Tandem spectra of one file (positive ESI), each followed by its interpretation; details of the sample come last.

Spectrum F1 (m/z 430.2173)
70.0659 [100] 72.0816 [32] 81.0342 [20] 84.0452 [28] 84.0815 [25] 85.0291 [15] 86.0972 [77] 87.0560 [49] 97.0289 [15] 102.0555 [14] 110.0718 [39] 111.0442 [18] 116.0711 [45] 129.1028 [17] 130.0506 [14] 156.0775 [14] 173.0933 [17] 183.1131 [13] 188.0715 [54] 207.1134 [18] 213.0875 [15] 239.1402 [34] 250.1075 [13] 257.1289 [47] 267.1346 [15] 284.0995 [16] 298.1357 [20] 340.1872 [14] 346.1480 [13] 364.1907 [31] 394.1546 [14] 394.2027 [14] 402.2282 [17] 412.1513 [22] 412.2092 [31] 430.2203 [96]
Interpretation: Ranked ion formulas (unconfirmed): C19H32N3O8+, score 0.18. Mass differences fit H2O to 412.2092. By mass alone: 173.0933 C7H13N2O3+, 156.0775 C6H10N3O2+, 130.0506 C5H8NO3+, 129.1028 C6H13N2O+, 116.0711 C5H10NO2+, 111.0442 C6H7O2+, 110.0718 C5H8N3+, 102.0555 C4H8NO2+, 97.0289 C5H5O2+, 87.0560 C3H7N2O+, 86.0972 C5H12N+, 85.0291 C4H5O2+, 84.0815 C5H10N+, 84.0452 C4H6NO+, 81.0342 C5H5O+, 72.0816 C4H10N+, 70.0659 C4H8N+. Possible markers: 110.0718 (histidine immonium), 86.0972 (leucine or isoleucine immonium), 84.0815 (lysine or pipecolate immonium). It comes off at 5.6 min.

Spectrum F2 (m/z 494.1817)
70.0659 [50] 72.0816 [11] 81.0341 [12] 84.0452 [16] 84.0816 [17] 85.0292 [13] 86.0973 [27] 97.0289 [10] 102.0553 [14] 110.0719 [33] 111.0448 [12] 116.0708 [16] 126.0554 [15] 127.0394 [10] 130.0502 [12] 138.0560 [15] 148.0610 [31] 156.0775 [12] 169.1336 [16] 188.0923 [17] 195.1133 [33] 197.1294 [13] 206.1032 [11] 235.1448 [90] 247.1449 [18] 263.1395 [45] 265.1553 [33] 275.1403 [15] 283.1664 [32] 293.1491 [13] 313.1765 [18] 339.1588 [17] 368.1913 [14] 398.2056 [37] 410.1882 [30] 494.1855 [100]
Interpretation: By mass alone: 156.0775 C6H10N3O2+, 148.0610 C5H10NO4+, 138.0560 C7H8NO2+, 130.0502 C5H8NO3+, 127.0394 C6H7O3+, 126.0554 C6H8NO2+, 116.0708 C5H10NO2+, 111.0448 C6H7O2+, 110.0719 C5H8N3+, 102.0553 C4H8NO2+, 97.0289 C5H5O2+, 86.0973 C5H12N+, 85.0292 C4H5O2+, 84.0816 C5H10N+, 84.0452 C4H6NO+, 81.0341 C5H5O+, 72.0816 C4H10N+, 70.0659 C4H8N+. Possible markers: 110.0719 (histidine immonium), 86.0973 (leucine or isoleucine immonium), 84.0816 (lysine or pipecolate immonium). It comes off at 5.6 min.

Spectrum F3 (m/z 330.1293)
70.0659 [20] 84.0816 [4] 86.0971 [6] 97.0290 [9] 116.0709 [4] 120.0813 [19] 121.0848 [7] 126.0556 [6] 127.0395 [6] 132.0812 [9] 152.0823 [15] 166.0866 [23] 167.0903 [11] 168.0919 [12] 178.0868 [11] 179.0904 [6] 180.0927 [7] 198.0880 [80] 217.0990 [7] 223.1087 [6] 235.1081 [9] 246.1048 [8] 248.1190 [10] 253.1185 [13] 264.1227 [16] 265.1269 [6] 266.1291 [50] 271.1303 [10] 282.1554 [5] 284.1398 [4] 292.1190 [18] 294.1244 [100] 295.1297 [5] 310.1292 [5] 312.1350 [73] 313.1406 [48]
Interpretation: Mass differences fit C5H8O4 to 198.0880. By mass alone: 152.0823 C7H10N3O+, 132.0812 C9H10N+, 127.0395 C6H7O3+, 126.0556 C6H8NO2+, 120.0813 C8H10N+, 97.0290 C5H5O2+, 86.0971 C5H12N+, 70.0659 C4H8N+. Possible markers: 120.0813 (phenylalanine immonium), 70.0659 (proline immonium). It comes off at 5.7 min.

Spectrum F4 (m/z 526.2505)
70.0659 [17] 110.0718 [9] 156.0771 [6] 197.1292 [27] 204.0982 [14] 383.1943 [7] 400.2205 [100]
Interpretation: Ranked ion formulas (unconfirmed): C23H36N5O9+, score 0.29. By mass alone: 156.0771 C6H10N3O2+, 110.0718 C5H8N3+, 70.0659 C4H8N+. Possible markers: 70.0659 (proline immonium). It comes off at 5.7 min.

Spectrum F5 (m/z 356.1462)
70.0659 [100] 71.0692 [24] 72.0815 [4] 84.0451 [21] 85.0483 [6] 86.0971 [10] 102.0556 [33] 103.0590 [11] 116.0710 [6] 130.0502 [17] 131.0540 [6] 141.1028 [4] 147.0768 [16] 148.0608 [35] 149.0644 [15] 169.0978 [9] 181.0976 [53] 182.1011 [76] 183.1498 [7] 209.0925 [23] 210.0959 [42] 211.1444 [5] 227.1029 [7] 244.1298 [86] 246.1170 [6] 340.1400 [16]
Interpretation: Ion formula probably C15H22N3O7+. Possibly formed in the source. Confidence 0.67. It comes off at 5.7 min.
Assigned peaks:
- 70.0659: C4H8N+
- 72.0815: C4H10N+
- 84.0451: C4H6NO+
- 86.0971: C5H12N+
- 102.0556: C4H8NO2+
- 116.0710: C5H10NO2+
- 130.0502: C5H8NO3+
- 141.1028: C7H13N2O+
- 147.0768: C5H11N2O3+
- 148.0608: C5H10NO4+
- 169.0978: C8H13N2O2+
- 181.0976: C9H13N2O2+
- 183.1498: C10H19N2O+
- 209.0925: C10H13N2O3+
- 211.1444: C11H19N2O2+
- 227.1029: C10H15N2O4+
- 244.1298: C10H18N3O4+

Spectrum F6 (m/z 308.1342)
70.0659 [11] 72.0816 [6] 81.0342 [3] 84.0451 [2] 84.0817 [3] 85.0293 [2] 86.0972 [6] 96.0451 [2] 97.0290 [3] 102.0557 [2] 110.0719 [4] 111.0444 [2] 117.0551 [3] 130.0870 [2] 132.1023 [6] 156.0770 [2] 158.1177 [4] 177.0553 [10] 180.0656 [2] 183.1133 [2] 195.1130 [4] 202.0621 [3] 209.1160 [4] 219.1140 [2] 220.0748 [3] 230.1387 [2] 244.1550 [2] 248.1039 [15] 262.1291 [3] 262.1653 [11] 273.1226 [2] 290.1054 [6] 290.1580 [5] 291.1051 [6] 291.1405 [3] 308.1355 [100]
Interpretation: Mass differences fit CH2O2 to 262.1291, C6H8O6 to 132.1023. By mass alone: 156.0770 C6H10N3O2+, 132.1023 C6H14NO2+, 130.0870 C6H12NO2+, 117.0551 C5H9O3+, 111.0444 C6H7O2+, 110.0719 C5H8N3+, 102.0557 C4H8NO2+, 97.0290 C5H5O2+, 96.0451 C5H6NO+, 86.0972 C5H12N+, 85.0293 C4H5O2+, 84.0817 C5H10N+, 84.0451 C4H6NO+, 81.0342 C5H5O+, 72.0816 C4H10N+, 70.0659 C4H8N+. Possible markers: 110.0719 (histidine immonium), 86.0972 (leucine or isoleucine immonium), 84.0817 (lysine or pipecolate immonium). It comes off at 5.7 min.

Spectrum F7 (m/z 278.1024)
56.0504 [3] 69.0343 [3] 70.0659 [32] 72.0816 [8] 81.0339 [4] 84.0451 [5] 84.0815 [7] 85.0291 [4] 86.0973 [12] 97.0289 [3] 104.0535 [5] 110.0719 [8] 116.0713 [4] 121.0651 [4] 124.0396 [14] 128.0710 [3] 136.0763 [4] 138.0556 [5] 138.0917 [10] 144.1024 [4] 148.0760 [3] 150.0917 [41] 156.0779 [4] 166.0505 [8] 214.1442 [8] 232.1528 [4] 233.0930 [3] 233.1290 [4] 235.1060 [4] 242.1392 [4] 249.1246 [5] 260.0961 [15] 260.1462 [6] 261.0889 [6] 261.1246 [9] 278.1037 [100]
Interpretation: Ion formula probably C14H16NO5+. This ion alone may not settle the call. Confidence 0.72. It comes off at 5.7 min.
Assigned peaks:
- 56.0504: C3H6N+
- 69.0343: C4H5O+
- 70.0659: C4H8N+
- 72.0816: C4H10N+
- 81.0339: C5H5O+
- 84.0451: C4H6NO+
- 84.0815: C5H10N+
- 85.0291: C4H5O2+
- 97.0289: C5H5O2+
- 116.0713: C5H10NO2+
- 121.0651: C8H9O+
- 124.0396: C6H6NO2+
- 128.0710: C6H10NO2+
- 136.0763: C8H10NO+
- 138.0556: C7H8NO2+
- 138.0917: C8H12NO+
- 148.0760: C9H10NO+
- 150.0917: C9H12NO+
- 166.0505: C8H8NO3+
- 278.1037: C14H16NO5+ (precursor)

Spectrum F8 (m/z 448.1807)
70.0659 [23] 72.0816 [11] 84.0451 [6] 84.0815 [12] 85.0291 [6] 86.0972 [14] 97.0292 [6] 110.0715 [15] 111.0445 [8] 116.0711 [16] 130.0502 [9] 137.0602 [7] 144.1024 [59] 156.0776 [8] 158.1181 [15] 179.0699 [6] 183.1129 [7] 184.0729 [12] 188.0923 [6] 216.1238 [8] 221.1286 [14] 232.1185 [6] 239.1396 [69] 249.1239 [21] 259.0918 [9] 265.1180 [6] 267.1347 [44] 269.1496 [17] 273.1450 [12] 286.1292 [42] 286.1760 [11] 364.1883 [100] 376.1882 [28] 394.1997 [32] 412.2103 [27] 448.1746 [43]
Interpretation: Ion formula probably C20H26N5O7+. This spectrum alone may not be enough to confirm it. Confidence 0.54. It comes off at 5.7 min.
Chance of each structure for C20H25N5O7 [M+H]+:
- NC(Cc1cnc[nH]1)C(=O)NC(Cc1ccc(O)cc1)C(=O)NC(CCC(=O)O)C(=O)O: 30%
- other: 70%
Assigned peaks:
- 70.0659: C4H8N+
- 72.0816: C4H10N+
- 84.0451: C4H6NO+
- 84.0815: C5H10N+
- 85.0291: C4H5O2+
- 86.0972: C5H12N+
- 97.0292: C5H5O2+
- 110.0715: C5H8N3+
- 111.0445: C6H7O2+
- 116.0711: C5H10NO2+
- 130.0502: C5H8NO3+
- 137.0602: C8H9O2+
- 144.1024: C7H14NO2+
- 156.0776: C6H10N3O2+
- 158.1181: C8H16NO2+
- 183.1129: C9H15N2O2+
- 184.0729: C7H10N3O3+
- 188.0923: C8H14NO4+
- 216.1238: C10H18NO4+
- 221.1286: C12H17N2O2+
- 232.1185: C10H18NO5+
- 239.1396: C12H19N2O3+
- 249.1239: C13H17N2O3+
- 267.1347: C13H19N2O4+
- 269.1496: C11H19N5O3+•
- 273.1450: C12H21N2O5+
- 286.1292: C13H20NO6+
- 364.1883: C18H26N3O5+ (loss of C2N2O2)
- 376.1882: C19H26N3O5+ (loss of CN2O2)

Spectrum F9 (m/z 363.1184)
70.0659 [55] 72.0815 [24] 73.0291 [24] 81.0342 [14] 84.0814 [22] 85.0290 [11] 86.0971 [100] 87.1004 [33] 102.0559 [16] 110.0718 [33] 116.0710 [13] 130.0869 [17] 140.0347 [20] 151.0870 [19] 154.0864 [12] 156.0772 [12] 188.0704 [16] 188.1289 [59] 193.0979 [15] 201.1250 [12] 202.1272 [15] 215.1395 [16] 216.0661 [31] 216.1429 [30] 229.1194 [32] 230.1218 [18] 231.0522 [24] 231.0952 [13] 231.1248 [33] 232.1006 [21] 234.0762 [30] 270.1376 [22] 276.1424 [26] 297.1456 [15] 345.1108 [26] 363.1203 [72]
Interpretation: Ion formula probably C17H19N2O7+. Confidence 0.56. It comes off at 5.7 min.
Assigned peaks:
- 70.0659: C4H8N+
- 72.0815: C4H10N+
- 73.0291: C3H5O2+
- 81.0342: C5H5O+
- 84.0814: C5H10N+
- 85.0290: C4H5O2+
- 86.0971: C5H12N+
- 102.0559: C4H8NO2+
- 116.0710: C5H10NO2+
- 130.0869: C6H12NO2+
- 140.0347: C6H6NO3+
- 151.0870: C8H11N2O+
- 154.0864: C8H12NO2+
- 193.0979: C10H13N2O2+
- 216.0661: C12H10NO3+
- 232.1006: C16H12N2+•
- 234.0762: C12H12NO4+
- 345.1108: C17H17N2O6+ (loss of H2O)
- 363.1203: C17H19N2O7+ (precursor)

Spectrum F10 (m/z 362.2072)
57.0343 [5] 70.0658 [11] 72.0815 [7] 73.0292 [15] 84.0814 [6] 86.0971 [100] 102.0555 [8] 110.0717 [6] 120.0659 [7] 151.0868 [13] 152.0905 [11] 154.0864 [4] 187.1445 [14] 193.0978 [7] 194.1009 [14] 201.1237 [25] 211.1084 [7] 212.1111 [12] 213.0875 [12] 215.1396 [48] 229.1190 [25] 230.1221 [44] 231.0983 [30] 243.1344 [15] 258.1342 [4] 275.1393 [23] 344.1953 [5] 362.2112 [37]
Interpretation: Ion formula probably C19H28N3O4+. Confidence 0.52. It comes off at 5.7 min.
Assigned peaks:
- 57.0343: C3H5O+
- 70.0658: C4H8N+
- 72.0815: C4H10N+
- 73.0292: C3H5O2+
- 84.0814: C5H10N+
- 86.0971: C5H12N+
- 102.0555: C4H8NO2+
- 110.0717: C5H8N3+
- 120.0659: C4H10NO3+
- 151.0868: C8H11N2O+
- 154.0864: C8H12NO2+
- 187.1445: C9H19N2O2+
- 193.0978: C10H13N2O2+
- 201.1237: C9H17N2O3+
- 211.1084: C10H15N2O3+
- 213.0875: C9H13N2O4+
- 215.1396: C10H19N2O3+
- 229.1190: C10H17N2O4+
- 243.1344: C11H19N2O4+
- 275.1393: C15H19N2O3+ (loss of C4H9NO)
- 362.2112: C19H28N3O4+ (precursor)

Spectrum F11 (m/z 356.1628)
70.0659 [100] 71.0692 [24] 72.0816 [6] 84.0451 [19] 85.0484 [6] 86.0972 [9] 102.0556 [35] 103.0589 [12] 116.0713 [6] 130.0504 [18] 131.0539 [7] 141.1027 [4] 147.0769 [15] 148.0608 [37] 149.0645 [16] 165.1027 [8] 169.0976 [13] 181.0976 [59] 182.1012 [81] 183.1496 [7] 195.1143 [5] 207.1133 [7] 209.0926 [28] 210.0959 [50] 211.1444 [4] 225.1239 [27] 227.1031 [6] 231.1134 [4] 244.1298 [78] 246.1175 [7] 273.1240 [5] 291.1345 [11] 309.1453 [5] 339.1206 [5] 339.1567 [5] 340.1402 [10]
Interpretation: By mass alone: 169.0976 C8H13N2O2+, 165.1027 C9H13N2O+, 147.0769 C5H11N2O3+, 130.0504 C5H8NO3+, 116.0713 C5H10NO2+, 102.0556 C4H8NO2+, 86.0972 C5H12N+, 84.0451 C4H6NO+, 72.0816 C4H10N+, 70.0659 C4H8N+. Possible markers: 84.0451 (glutamate or glutamine fragment), 70.0659 (proline immonium). It comes off at 5.7 min.

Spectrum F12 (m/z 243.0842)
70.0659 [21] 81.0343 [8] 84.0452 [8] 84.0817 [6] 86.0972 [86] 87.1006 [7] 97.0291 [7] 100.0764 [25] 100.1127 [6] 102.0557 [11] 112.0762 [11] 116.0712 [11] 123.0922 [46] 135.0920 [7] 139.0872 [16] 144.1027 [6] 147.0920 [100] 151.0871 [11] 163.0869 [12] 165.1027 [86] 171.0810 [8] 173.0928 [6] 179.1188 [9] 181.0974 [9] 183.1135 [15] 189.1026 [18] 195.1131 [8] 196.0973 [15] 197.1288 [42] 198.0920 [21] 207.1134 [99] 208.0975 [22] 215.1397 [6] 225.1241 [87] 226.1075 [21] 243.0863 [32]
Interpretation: By mass alone: 173.0928 C7H13N2O3+, 163.0869 C9H11N2O+, 151.0871 C8H11N2O+, 147.0920 C9H11N2+, 139.0872 C7H11N2O+, 135.0920 C8H11N2+, 123.0922 C7H11N2+, 112.0762 C6H10NO+, 102.0557 C4H8NO2+, 100.0764 C5H10NO+, 84.0817 C5H10N+, 84.0452 C4H6NO+, 81.0343 C5H5O+, 70.0659 C4H8N+. Possible markers: 70.0659 (proline immonium). It comes off at 5.7 min.

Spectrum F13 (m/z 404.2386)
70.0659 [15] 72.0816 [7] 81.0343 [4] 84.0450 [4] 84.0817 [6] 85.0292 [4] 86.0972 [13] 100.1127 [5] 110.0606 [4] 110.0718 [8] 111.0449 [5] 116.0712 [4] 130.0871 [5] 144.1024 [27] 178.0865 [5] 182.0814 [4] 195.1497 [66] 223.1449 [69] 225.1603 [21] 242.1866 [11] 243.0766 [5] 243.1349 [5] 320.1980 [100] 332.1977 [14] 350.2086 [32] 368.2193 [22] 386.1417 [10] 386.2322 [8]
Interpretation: Likely formula C18H33N3O7 ([M+H]+, ion C18H34N3O7+). Confidence 0.85. It comes off at 5.7 min.
Assigned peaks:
- 70.0659: C4H8N+
- 72.0816: C4H10N+
- 81.0343: C5H5O+
- 84.0450: C4H6NO+
- 84.0817: C5H10N+
- 85.0292: C4H5O2+
- 86.0972: C5H12N+
- 100.1127: C6H14N+
- 110.0606: C6H8NO+
- 110.0718: C5H8N3+
- 111.0449: C6H7O2+
- 116.0712: C5H10NO2+
- 130.0871: C6H12NO2+
- 144.1024: C7H14NO2+
- 178.0865: C10H12NO2+
- 182.0814: C9H12NO3+
- 195.1497: C11H19N2O+
- 223.1449: C12H19N2O2+
- 225.1603: C12H21N2O2+
- 242.1866: C12H24N3O2+
- 243.1349: C11H19N2O4+
- 320.1980: C17H26N3O3+ (loss of CH8O4)
- 332.1977: C18H26N3O3+ (loss of H8O4)
- 350.2086: C18H28N3O4+ (loss of 3 H2O)
- 368.2193: C18H30N3O5+ (loss of 2 H2O)

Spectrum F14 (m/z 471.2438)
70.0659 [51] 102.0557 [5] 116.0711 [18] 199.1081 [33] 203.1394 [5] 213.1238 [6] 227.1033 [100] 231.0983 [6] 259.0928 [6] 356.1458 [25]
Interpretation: By mass alone: 116.0711 C5H10NO2+, 70.0659 C4H8N+. Possible markers: 70.0659 (proline immonium). It comes off at 5.7 min.

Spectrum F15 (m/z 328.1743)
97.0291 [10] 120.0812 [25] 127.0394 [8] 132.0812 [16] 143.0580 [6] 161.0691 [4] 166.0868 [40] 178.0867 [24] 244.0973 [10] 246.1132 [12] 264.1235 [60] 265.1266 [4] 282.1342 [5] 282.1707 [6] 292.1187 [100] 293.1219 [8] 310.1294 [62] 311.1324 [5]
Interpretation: By mass alone: 132.0812 C9H10N+, 127.0394 C6H7O3+, 120.0812 C8H10N+, 97.0291 C5H5O2+. Possible markers: 120.0812 (phenylalanine immonium). It comes off at 5.7 min.

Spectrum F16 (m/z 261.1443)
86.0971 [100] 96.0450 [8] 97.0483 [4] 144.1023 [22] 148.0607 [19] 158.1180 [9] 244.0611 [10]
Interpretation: [M+H]+ of C11H20N2O5; a weak lead is 2-[[(2S)-2-aminohexanoyl]amino]pentanedioic acid, CCCCC(N)C(=O)NC(CCC(=O)O)C(=O)O or something close to it. Likely class: Carboxylic acids and derivatives. Confidence 0.52. It comes off at 5.7 min.
Assigned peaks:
- 86.0971: C5H12N+
- 96.0450: C5H6NO+
- 144.1023: C7H14NO2+
- 148.0607: C5H10NO4+
- 158.1180: C8H16NO2+

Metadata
Source given for the study: cereal vinegar sediment (food)
MS platform: Q Exactive HF-X
Run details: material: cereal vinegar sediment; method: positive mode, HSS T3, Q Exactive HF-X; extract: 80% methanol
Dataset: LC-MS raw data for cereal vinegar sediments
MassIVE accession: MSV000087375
